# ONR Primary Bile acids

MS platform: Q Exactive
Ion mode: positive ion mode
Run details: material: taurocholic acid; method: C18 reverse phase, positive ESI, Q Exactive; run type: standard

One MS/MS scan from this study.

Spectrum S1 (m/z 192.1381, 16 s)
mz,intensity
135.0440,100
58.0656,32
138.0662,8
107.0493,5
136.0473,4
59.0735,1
Ion formula probably C12H18NO+. The call may need more than this one scan. Some main peaks are unassigned, so the spectrum may be mixed.
